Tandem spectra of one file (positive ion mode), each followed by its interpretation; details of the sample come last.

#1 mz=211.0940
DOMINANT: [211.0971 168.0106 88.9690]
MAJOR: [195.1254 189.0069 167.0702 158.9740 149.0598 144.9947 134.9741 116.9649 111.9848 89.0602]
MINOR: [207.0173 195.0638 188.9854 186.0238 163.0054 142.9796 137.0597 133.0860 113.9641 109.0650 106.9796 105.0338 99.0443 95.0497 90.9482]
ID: Small ions: 133.0860 C6H13O3+, 99.0443 C5H7O2+, 89.0602 C4H9O2+. Often a marker: 133.0860 (polyethylene glycol unit), 89.0602 (polyethylene glycol unit); isomers are possible. No confident formula. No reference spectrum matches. Elutes at 0.6 min.

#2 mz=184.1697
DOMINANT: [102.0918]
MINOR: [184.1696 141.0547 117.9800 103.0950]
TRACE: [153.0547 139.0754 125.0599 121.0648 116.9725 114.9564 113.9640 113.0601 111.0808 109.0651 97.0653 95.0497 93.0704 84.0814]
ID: C11H22NO+; most likely C11H21NO as [M+H]+. No structure assigned. Confidence 0.75. Elutes at 0.6 min.

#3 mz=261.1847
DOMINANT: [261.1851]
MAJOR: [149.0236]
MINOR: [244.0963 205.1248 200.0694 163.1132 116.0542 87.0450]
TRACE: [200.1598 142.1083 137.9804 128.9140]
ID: Best ion formula, uncertain: C17H25O2+. This scan alone may not settle the call. Much of the strong signal is not assigned to this ion. Elutes at 0.1 min.

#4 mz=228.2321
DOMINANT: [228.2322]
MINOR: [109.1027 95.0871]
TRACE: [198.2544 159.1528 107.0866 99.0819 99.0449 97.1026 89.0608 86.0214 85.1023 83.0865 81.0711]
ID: Best ion formula, uncertain: C14H30NO+. Elutes at 0.1 min.

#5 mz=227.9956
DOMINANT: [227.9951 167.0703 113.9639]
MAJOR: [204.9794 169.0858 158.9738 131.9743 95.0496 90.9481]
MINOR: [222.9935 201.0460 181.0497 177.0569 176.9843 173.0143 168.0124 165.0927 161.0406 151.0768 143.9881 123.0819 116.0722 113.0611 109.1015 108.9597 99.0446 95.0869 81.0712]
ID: Likely iron adduct ion: FeC7H10NO4+. Confidence 0.77. Elutes at 0.6 min.

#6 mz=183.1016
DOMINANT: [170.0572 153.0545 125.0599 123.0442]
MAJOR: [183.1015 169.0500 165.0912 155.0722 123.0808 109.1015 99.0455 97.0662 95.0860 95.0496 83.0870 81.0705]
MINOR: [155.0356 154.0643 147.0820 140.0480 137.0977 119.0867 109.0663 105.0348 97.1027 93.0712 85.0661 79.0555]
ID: Losses from the precursor: H2O to 165.0912, C2H2O3 to 109.1015. C10H15O3+; most likely C10H14O3 as [M+H]+. No structure assigned. Confidence 0.85. Elutes at 0.5 min.

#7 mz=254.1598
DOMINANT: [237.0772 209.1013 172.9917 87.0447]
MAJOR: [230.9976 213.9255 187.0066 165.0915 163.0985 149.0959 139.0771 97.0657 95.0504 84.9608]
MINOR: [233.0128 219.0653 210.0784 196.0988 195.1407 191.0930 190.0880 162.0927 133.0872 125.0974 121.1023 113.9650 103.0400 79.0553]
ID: Losses from the precursor: C2H7N to 209.1013. Best ion formula, uncertain: C10H24NO6+. Elutes at 0.6 min.

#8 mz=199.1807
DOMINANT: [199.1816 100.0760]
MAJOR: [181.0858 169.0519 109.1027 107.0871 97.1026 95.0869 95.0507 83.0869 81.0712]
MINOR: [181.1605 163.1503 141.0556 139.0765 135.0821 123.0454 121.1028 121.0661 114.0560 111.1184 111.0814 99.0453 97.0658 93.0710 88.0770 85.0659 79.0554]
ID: Best ion formula, uncertain: C11H23N2O+. This ion alone may not settle the call. Elutes at 0.3 min.

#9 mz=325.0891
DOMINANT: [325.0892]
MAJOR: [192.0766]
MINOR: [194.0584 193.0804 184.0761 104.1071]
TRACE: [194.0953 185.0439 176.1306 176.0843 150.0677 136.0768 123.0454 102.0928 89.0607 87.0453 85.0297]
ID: Best ion formula, uncertain: C13H18NaO8+. Confidence 0.85. Elutes at 0.6 min.

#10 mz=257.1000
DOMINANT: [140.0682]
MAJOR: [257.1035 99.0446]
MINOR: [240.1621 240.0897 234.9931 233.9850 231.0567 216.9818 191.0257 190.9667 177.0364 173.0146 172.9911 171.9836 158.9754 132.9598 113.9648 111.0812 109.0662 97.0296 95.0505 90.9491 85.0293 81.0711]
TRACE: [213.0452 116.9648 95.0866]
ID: Small ions: 111.0812 C7H11O+, 99.0446 C5H7O2+. No confident formula. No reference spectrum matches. Elutes at 0.5 min.

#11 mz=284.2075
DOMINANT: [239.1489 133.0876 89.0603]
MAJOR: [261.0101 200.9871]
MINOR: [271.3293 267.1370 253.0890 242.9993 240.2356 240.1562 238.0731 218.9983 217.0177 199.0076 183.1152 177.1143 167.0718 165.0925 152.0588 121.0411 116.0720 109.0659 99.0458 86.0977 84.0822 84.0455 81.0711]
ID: Losses from the precursor: C2H7N to 239.1489. Composition C12H30NO6+; not identified further. This scan alone may not settle the call. Elutes at 0.6 min.

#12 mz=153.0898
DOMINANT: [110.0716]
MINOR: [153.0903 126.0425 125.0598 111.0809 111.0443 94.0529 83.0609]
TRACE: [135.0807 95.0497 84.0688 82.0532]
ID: C9H13O2+; most likely C9H12O2 as [M+H]+. No structure assigned. Elutes at 0.2 min.

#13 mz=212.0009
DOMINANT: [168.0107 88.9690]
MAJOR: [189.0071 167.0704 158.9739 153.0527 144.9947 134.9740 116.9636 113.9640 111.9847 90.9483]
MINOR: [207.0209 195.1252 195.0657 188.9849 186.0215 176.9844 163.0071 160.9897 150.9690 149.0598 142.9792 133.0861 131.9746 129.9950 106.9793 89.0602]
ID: Likely iron adduct ion: FeC7H10NO3+. Confidence 0.93. Elutes at 0.6 min.

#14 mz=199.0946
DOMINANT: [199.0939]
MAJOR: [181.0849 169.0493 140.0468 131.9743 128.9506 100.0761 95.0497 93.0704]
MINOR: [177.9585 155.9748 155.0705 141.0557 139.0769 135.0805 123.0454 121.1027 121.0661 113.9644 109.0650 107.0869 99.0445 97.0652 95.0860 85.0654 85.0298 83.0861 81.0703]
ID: Losses from the precursor: H2O to 181.0849. Small ions: 155.0705 C8H11O3+, 135.0805 C9H11O+, 85.0654 C5H9O+, 83.0861 C6H11+. No confident formula. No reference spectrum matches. Elutes at 0.5 min.

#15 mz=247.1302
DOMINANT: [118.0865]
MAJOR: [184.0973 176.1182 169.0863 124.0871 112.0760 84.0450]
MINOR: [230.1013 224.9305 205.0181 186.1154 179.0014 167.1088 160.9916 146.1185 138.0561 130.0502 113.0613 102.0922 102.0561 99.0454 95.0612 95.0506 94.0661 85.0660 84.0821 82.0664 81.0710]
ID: Small ions: 130.0502 C5H8NO3+, 124.0871 C6H10N3+, 118.0865 C5H12NO2+, 112.0760 C6H10NO+, 84.0450 C4H6NO+. Often a marker: 84.0450 (glutamate or glutamine fragment); isomers are possible. No confident formula. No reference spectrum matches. Elutes at 0.5 min.

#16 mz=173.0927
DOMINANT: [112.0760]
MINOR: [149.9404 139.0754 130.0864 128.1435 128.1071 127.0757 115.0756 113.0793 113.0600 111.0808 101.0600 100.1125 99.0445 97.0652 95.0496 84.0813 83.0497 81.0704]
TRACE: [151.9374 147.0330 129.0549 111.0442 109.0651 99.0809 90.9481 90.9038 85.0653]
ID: C7H13N2O3+; most likely C7H12N2O3 as [M+H]+. No structure assigned. Confidence 0.85. Elutes at 0.5 min.

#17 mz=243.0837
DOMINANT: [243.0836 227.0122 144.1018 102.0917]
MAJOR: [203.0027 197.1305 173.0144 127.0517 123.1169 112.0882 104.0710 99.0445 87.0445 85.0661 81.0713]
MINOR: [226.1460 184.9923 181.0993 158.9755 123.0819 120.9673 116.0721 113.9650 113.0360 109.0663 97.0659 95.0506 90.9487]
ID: Small ions: 99.0445 C5H7O2+, 87.0445 C4H7O2+. No confident formula. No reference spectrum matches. Elutes at 0.5 min.

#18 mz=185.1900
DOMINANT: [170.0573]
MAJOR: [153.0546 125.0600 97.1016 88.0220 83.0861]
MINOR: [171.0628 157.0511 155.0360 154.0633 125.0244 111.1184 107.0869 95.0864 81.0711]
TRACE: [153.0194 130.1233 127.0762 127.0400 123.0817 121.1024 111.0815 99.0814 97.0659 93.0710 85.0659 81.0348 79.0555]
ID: C12H25O+; most likely C12H24O as [M+H]+. No structure assigned. Much of the strong signal is not assigned to this ion. Elutes at 0.2 min.

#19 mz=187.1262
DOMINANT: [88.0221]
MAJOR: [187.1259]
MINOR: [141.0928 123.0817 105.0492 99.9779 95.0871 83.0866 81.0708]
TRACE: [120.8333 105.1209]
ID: Tentatively 3-cyclohexyl-1,1-dimethylthiourea, CN(C)C(=S)NC1CCCCC1 (C9H18N2S, [M+H]+). Confidence 0.64. Elutes at 0.5 min.
Structure candidates for C9H18N2S [M+H]+, most likely first: 3-cyclohexyl-1,1-dimethylthiourea, CN(C)C(=S)NC1CCCCC1: 64%; not listed: 36%

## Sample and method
Listed for the study as a whole: Homo sapiens, environmental samples
MS platform: Orbitrap (Q-Exactive)
Study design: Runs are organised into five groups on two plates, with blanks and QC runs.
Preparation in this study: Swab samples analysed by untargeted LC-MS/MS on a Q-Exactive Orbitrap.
Material: swab
